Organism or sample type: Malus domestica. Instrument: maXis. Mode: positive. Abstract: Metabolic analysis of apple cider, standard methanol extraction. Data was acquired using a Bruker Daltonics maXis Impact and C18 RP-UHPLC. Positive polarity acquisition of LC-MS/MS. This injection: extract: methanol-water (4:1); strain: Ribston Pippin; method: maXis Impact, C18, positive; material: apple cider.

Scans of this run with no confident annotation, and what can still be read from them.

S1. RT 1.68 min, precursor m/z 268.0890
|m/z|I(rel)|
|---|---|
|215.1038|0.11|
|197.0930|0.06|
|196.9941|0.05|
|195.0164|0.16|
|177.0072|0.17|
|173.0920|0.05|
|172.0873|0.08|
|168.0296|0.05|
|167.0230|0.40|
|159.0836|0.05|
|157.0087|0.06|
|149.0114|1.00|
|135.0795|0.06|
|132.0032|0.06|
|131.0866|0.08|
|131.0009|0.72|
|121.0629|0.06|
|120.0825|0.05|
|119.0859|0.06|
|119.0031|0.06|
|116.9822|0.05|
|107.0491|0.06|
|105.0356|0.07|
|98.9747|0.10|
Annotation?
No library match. Formula: undetermined.

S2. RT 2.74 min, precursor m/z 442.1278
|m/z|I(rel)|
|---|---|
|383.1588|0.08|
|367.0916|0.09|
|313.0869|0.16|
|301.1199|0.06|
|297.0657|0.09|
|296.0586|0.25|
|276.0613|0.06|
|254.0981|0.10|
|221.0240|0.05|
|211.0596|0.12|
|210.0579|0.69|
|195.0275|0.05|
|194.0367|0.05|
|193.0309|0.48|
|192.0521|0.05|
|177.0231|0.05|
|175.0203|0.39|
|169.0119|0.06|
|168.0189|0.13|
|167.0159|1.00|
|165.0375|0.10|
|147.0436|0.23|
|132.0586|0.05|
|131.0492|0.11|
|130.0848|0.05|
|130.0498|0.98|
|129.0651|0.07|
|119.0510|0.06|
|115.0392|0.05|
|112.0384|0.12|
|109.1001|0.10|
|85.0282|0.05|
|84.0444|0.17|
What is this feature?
Best ion formula, uncertain: C18H24N3O8S+.
Possible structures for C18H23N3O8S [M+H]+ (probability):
14% NC(CCC(=O)NC(CSCC(=O)c1ccc(O)cc1)C(=O)NCC(=O)O)C(=O)O
9% C=Cc1ccc(O)c(O)c1SCC(NC(=O)CCC(N)C(=O)O)C(=O)NCC(=O)O
6% C=Cc1cc(O)c(O)cc1SCC(NC(=O)CCC(N)C(=O)O)C(=O)NCC(=O)O
6% C=Cc1cc(O)c(O)c(SCC(NC(=O)CCC(N)C(=O)O)C(=O)NCC(=O)O)c1
4% NC(CCC(=O)NC(CSC=Cc1ccc(O)c(O)c1)C(=O)NCC(=O)O)C(=O)O
61% none of these
Annotated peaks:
84.0444 C4H6NO+
85.0282 C4H5O2+
109.1001 C8H13+
112.0384 C5H6NO2+
115.0392 C5H7O3+
129.0651 C5H9N2O2+
130.0498 C5H8NO3+
131.0492 C9H7O+
132.0586 C4H10N3S+
147.0436 C9H7O2+
167.0159 C8H7O2S+
193.0309 C10H9O2S+
210.0579 C10H12NO2S+
276.0613 C12H10N3O5+ (C6H14O3S lost)
296.0586 C13H14NO5S+ (C5H10N2O3 lost)
301.1199 C13H21N2O4S+ (C5H3NO4 lost)
313.0869 C16H15N3O2S+•

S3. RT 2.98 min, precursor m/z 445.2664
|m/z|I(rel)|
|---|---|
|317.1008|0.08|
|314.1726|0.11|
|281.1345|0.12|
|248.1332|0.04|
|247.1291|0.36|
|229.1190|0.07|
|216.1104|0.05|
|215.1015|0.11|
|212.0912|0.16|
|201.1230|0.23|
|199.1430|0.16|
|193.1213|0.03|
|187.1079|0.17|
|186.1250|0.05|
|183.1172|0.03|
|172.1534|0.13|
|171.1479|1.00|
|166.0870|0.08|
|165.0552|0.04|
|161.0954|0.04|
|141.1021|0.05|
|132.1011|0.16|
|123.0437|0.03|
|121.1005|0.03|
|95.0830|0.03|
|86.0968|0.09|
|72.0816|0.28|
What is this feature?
Ion C20H37N4O7+, likely [M+H]+ of C20H36N4O7; structure open.
Possible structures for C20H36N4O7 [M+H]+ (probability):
16% CC(C)CC(NC(=O)C(CC(=O)O)NC(=O)C(NC(=O)C(N)C(C)C)C(C)C)C(=O)O (in silico)
5% CCC(C)C(NC(=O)C(CC(=O)O)NC(=O)C(NC(=O)C(N)C(C)C)C(C)C)C(=O)O (in silico)
79% none of these
Annotated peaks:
72.0816 C4H10N+
86.0968 C5H12N+
132.1011 C6H14NO2+
141.1021 C7H13N2O+
165.0552 C9H9O3+
166.0870 C9H12NO2+
187.1079 C8H15N2O3+
199.1430 C10H19N2O2+
201.1230 C9H17N2O3+
212.0912 C10H14NO4+
215.1015 C9H15N2O4+
229.1190 C10H17N2O4+
247.1291 C10H19N2O5+ (C10H18N2O2 lost)
281.1345 C10H21N2O7+ (C10H16N2 lost)

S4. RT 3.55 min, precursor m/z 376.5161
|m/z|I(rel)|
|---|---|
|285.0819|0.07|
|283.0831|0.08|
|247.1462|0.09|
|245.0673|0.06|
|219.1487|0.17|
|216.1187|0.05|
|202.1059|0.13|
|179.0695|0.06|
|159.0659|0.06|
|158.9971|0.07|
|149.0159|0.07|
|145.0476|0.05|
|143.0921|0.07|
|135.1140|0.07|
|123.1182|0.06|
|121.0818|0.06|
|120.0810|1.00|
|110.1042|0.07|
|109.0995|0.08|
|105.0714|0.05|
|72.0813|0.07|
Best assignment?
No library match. Formula: undetermined. Low-mass fragments fit 143.0921 C5H11N4O+, 120.0810 C8H10N+, 72.0813 C4H10N+.
